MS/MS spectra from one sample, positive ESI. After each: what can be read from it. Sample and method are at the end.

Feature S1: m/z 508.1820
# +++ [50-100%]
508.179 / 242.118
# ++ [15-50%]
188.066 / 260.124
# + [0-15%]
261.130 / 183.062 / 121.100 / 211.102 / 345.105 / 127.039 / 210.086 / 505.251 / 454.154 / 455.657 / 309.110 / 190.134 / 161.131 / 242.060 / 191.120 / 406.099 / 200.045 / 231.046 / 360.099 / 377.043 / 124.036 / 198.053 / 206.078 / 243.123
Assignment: C24H30NO11+; most likely C24H29NO11 as [M+H]+. No structure assigned. This scan alone may not settle the call. Estimated probability 0.86. Retention time: 2.5 min.
Assigned peaks: 121.100 C9H13+; 127.039 C6H7O3+; 161.131 C12H17+; 198.053 C12H8NO2+; 242.118 C15H16NO2+; 261.130 C12H21O6+; 309.110 C19H17O4+; 508.179 C24H30NO11+ precursor

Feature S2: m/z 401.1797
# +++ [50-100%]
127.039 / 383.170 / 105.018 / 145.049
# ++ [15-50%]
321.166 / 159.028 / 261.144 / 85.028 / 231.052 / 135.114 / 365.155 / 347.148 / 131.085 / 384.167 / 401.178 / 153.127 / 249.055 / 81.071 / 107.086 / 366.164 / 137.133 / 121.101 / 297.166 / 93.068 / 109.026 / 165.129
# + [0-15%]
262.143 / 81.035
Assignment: C19H29O9+; most likely C19H28O9 as [M+H]+. No structure assigned. This scan alone may not settle the call. Estimated probability 0.84. Retention time: 2.6 min.
Assigned peaks: 81.071 C6H9+; 85.028 C4H5O2+; 93.068 C7H9+; 105.018 C3H5O4+; 107.086 C8H11+; 121.101 C9H13+; 127.039 C6H7O3+; 131.085 C10H11+; 137.133 C10H17+; 145.049 C6H9O4+; 153.127 C10H17O+; 159.028 C6H7O5+; 297.166 C16H25O5+; 321.166 C18H25O5+; 347.148 C19H23O6+; 365.155 C19H25O7+; 383.170 C19H27O8+; 401.178 C19H29O9+ precursor

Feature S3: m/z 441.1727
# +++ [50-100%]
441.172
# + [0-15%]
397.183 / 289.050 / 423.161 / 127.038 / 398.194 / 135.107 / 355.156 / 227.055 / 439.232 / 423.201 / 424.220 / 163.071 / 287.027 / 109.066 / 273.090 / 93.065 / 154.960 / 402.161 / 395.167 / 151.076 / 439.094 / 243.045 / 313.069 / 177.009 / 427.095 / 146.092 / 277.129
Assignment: Tentative composition C19H30NaO10+. Estimated probability 0.82. Retention time: 2.6 min.
Assigned peaks: 127.038 C6H7O3+; 151.076 C9H11O2+; 163.071 C8H12NaO2+; 227.055 C10H11O6+; 243.045 C8H12NaO7+; 277.129 C12H21O7+; 289.050 C9H14NaO9+; 355.156 C14H27O10+; 395.167 C18H28NaO8+; 397.183 C18H30NaO8+; 423.161 C19H28NaO9+; 441.172 C19H30NaO10+ precursor

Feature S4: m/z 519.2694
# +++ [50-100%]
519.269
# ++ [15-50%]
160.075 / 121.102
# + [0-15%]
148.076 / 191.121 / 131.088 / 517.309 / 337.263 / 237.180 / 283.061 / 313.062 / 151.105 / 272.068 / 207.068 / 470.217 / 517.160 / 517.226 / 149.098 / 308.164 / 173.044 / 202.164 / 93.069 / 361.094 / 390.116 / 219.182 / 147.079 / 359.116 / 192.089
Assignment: C27H39N2O8+; most likely C27H38N2O8 as [M+H]+. No structure assigned. This scan alone may not settle the call. Estimated probability 0.72. Retention time: 2.6 min.
Assigned peaks: 93.069 C7H9+; 121.102 C9H13+; 147.079 C10H11O+; 148.076 C9H10NO+; 160.075 C10H10NO+; 173.044 C7H9O5+; 237.180 C10H25N2O4+; 272.068 C18H10NO2+; 283.061 C16H11O5+; 308.164 C20H22NO2+; 313.062 C12H13N2O8+; 337.263 C23H33N2+; 390.116 C19H20NO8+; 470.217 C26H32NO7+; 519.269 C27H39N2O8+ precursor

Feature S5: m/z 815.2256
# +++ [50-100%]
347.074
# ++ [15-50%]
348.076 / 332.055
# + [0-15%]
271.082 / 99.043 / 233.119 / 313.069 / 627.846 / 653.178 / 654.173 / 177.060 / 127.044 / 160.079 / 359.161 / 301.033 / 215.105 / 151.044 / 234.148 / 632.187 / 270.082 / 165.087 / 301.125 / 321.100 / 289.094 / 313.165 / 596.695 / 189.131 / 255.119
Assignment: Tentative composition C35H43O22+. Estimated probability 0.83. Retention time: 2.5 min.
Ranked candidates for C35H42O22 [M+H]+: COc1cc(-c2oc3c(OC)c(O)cc(O)c3c(=O)c2OC2OC(COC(=O)CC(C)(O)CC(=O)OC3OC(CO)C(O)C(O)C3O)C(O)C(O)C2O)ccc1O, p=0.14; none of these, p=0.86
Assigned peaks: 99.043 C5H7O2+; 215.105 C14H15O2+; 233.119 C14H17O3+; 271.082 C12H15O7+; 301.033 C15H9O7+; 301.125 C14H21O7+; 313.069 C17H13O6+; 313.165 C16H25O6+; 321.100 C9H21O12+; 347.074 C17H15O8+; 359.161 C24H23O3+

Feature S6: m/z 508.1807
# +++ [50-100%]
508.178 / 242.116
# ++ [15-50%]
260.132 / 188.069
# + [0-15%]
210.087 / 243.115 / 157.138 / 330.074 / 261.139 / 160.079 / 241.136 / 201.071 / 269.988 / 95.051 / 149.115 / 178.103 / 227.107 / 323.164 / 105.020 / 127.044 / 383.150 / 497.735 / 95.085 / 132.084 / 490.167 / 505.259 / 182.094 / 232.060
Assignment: C24H30NO11+; most likely C24H29NO11 as [M+H]+. No structure assigned. This scan alone may not settle the call. Estimated probability 0.86. Retention time: 2.5 min.
Assigned peaks: 95.085 C7H11+; 188.069 C11H10NO2+; 201.071 C16H9+; 227.107 C15H15O2+; 232.060 C12H10NO4+; 242.116 C15H16NO2+; 243.115 C19H15+; 323.164 C21H23O3+; 490.167 C24H28NO10+; 508.178 C24H30NO11+ precursor

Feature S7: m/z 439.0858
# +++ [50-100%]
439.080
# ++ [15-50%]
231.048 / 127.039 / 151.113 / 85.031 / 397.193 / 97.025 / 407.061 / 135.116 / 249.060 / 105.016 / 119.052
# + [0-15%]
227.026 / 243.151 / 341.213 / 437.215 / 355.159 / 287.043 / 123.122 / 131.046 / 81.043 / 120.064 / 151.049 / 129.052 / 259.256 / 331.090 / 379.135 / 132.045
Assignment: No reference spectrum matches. Formula: undetermined. Mass differences fit CH4O to 407.061. By mass alone: 135.116 C10H15+, 120.064 C4H10NO3+, 105.016 C3H5O4+. Retention time: 2.5 min.

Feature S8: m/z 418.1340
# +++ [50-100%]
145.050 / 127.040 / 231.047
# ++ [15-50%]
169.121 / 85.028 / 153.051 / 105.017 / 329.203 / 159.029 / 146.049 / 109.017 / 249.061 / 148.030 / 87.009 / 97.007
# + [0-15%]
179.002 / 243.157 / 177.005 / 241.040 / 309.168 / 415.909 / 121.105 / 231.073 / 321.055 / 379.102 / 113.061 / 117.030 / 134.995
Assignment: Tentative composition C17H24NO11+. Estimated probability 0.60. Retention time: 2.4 min.
Assigned peaks: 85.028 C4H5O2+; 105.017 C3H5O4+; 113.061 C6H9O2+; 127.040 C6H7O3+; 145.050 C6H9O4+; 159.029 C6H7O5+; 169.121 C10H17O2+; 231.047 C9H11O7+; 249.061 C9H13O8+

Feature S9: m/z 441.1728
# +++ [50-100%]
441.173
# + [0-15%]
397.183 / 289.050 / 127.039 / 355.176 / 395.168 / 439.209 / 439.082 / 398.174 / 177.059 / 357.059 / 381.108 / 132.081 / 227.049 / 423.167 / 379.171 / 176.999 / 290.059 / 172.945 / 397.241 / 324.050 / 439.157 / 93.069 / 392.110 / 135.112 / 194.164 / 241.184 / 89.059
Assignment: Tentative composition C19H30NaO10+. Estimated probability 0.81. Retention time: 2.6 min.
Assigned peaks: 89.059 C4H9O2+; 93.069 C7H9+; 127.039 C6H7O3+; 176.999 C3H6NaO7+; 289.050 C9H14NaO9+; 355.176 C18H27O7+; 379.171 C18H28NaO7+; 395.168 C18H28NaO8+; 397.183 C18H30NaO8+; 441.173 C19H30NaO10+ precursor

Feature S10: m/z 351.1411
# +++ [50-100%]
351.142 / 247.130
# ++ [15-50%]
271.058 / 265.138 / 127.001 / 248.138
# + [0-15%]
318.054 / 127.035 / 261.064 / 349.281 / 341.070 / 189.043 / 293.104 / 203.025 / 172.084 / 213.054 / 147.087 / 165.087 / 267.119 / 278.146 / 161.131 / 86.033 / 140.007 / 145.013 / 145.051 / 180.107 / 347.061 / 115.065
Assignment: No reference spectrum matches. Formula: undetermined. Retention time: 2.6 min.

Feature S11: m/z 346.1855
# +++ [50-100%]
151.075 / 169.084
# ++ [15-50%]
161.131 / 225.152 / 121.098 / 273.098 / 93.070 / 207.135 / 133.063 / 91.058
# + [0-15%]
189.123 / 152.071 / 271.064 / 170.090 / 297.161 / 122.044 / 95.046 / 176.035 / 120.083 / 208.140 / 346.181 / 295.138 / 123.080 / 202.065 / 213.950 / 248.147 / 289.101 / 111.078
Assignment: Tentative composition C16H28NO7+. This scan alone may not settle the call. Estimated probability 0.79. Retention time: 2.6 min.
Assigned peaks: 93.070 C7H9+; 122.044 C3H8NO4+; 123.080 C8H11O+; 133.063 C9H9O+; 151.075 C9H11O2+; 152.071 C8H10NO2+; 161.131 C12H17+; 169.084 C9H13O3+; 176.035 C9H6NO3+; 248.147 C11H22NO5+; 273.098 C12H17O7+; 346.181 C16H28NO7+ precursor

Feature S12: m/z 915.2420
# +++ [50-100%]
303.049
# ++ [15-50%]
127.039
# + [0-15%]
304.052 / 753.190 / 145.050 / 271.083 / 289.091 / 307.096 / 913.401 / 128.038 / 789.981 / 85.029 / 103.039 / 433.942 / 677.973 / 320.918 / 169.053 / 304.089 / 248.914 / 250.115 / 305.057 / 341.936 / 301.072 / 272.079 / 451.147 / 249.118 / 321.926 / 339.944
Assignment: Tentative composition C39H47O25+. Estimated probability 0.72. Retention time: 2.4 min.
Assigned peaks: 85.029 C4H5O2+; 103.039 C4H7O3+; 127.039 C6H7O3+; 145.050 C6H9O4+; 289.091 C12H17O8+; 303.049 C15H11O7+; 307.096 C19H15O4+; 320.918 C4HO17+

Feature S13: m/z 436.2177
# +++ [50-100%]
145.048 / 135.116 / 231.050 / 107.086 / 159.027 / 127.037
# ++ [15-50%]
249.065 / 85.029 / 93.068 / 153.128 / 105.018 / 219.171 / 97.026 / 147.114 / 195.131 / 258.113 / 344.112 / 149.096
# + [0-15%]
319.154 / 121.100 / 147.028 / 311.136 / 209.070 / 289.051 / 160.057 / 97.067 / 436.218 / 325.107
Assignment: C19H34NO10+; most likely C19H30O10 as [M+NH4]+. No structure assigned. Estimated probability 0.81. Retention time: 2.6 min.
Assigned peaks: 85.029 C4H5O2+; 93.068 C7H9+; 105.018 C3H5O4+; 107.086 C8H11+; 121.100 C9H13+; 135.116 C10H15+; 145.048 C6H9O4+; 147.028 C5H7O5+; 149.096 C10H13O+; 153.128 C10H17O+; 159.027 C6H7O5+; 231.050 C9H11O7+; 319.154 C18H23O5+; 436.218 C19H34NO10+ precursor

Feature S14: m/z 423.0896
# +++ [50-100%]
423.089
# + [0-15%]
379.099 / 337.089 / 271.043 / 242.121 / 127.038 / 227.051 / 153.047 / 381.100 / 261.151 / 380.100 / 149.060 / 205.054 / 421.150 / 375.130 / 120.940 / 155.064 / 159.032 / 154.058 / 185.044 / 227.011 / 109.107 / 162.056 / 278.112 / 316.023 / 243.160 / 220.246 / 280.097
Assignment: C17H20NaO11+; most likely C17H20O11 as [M+Na]+. No structure assigned. Estimated probability 0.80. Retention time: 2.5 min.
Assigned peaks: 127.038 C6H7O3+; 149.060 C9H9O2+; 185.044 C8H9O5+; 227.051 C8H12NaO6+; 379.099 C16H20NaO9+; 423.089 C17H20NaO11+ precursor

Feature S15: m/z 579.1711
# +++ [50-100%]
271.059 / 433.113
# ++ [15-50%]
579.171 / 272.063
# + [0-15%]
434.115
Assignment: Tentatively Isorhoifolin, CC1OC(OCC2OC(Oc3cc(O)c4c(=O)cc(-c5ccc(O)cc5)oc4c3)C(O)C(O)C2O)C(O)C(O)C1O or a related isomer (C27H30O14, [M+H]+). Estimated probability 0.68. Retention time: 2.6 min.
Ranked candidates for C27H30O14 [M+H]+: Isorhoifolin, CC1OC(OCC2OC(Oc3cc(O)c4c(=O)cc(-c5ccc(O)cc5)oc4c3)C(O)C(O)C2O)C(O)C(O)C1O, p=0.68; none of these, p=0.32
Assigned peaks: 271.059 C15H11O5+; 433.113 C21H21O10+

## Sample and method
Source: Citrus sinensis
MS platform: maXis 4G
Extract: ethanol (100%)
Material: leaf
Title: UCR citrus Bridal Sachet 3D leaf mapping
